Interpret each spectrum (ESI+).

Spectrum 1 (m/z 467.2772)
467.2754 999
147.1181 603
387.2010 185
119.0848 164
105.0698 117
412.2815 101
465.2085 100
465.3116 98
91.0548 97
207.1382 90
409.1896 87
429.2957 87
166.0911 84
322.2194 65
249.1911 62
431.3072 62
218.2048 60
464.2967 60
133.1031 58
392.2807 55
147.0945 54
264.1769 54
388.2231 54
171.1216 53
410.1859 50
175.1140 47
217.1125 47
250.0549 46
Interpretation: Composition C27H40NaO5+; not identified further. This ion alone may not settle the call. It comes off at 4.8 min.

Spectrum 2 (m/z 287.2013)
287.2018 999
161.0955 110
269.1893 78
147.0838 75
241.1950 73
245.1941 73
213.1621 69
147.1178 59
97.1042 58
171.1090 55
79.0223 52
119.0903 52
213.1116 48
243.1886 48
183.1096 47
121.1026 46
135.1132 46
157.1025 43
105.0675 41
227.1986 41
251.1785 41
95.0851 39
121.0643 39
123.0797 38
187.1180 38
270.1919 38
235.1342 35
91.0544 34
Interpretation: Composition C19H27O2+; not identified further. It comes off at 5.5 min.

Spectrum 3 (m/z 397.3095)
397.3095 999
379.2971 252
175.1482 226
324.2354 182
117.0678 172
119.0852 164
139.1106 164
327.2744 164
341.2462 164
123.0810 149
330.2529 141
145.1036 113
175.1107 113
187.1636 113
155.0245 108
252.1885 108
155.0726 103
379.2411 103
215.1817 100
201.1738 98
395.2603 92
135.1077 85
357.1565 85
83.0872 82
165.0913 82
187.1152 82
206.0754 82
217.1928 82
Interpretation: Tentative composition C27H41O2+. It comes off at 5.2 min.

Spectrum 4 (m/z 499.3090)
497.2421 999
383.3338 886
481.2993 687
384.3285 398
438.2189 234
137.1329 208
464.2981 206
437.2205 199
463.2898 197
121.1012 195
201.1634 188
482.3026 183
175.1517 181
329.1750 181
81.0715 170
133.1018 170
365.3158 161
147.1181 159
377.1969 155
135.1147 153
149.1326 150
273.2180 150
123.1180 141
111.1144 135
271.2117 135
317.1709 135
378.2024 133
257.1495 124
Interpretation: Tentative composition C27H47O6S+. It comes off at 5.3 min.

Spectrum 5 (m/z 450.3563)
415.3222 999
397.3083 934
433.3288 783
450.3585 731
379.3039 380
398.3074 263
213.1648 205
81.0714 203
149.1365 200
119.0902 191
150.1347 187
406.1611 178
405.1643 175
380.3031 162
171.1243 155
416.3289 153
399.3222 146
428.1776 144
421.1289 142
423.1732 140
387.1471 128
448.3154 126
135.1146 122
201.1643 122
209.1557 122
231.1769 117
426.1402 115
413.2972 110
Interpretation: Composition C27H48NO4+; not identified further. This scan alone may not settle the call. It comes off at 5.2 min.

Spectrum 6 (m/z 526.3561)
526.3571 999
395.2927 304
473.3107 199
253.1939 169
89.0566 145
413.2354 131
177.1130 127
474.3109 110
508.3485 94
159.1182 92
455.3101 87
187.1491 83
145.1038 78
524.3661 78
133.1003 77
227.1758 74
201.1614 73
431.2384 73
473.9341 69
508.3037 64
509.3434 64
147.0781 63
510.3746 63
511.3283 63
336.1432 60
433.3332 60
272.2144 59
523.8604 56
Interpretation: No formula scored well. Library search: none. It comes off at 4.5 min.

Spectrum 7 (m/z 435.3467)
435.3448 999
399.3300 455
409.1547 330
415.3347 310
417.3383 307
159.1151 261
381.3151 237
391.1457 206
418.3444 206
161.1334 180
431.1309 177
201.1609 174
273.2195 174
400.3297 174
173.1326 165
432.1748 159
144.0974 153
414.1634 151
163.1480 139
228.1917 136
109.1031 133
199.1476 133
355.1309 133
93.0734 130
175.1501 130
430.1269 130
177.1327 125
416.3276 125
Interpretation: Tentative composition C27H47O4+. It comes off at 5.0 min.

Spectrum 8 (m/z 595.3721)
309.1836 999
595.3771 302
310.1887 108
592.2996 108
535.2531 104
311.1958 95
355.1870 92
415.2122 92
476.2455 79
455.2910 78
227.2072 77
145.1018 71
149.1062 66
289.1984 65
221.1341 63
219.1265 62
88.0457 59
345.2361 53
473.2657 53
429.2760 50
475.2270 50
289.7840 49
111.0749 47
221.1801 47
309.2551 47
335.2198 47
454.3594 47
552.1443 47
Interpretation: Composition C38H52NaO4+; not identified further. This scan alone may not settle the call. Confidence 0.92. It comes off at 5.5 min.
Assigned peaks: 145.1018: C11H13+ | 311.1958: C19H28NaO2+ | 355.1870: C20H28NaO4+ | 595.3771: precursor

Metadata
Organism or sample type: Homo sapiens
Mass spectrometer: maXis
Study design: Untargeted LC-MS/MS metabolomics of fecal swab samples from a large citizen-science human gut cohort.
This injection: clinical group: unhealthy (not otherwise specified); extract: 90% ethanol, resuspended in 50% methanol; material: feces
Data set: AmericanGut3K dataset
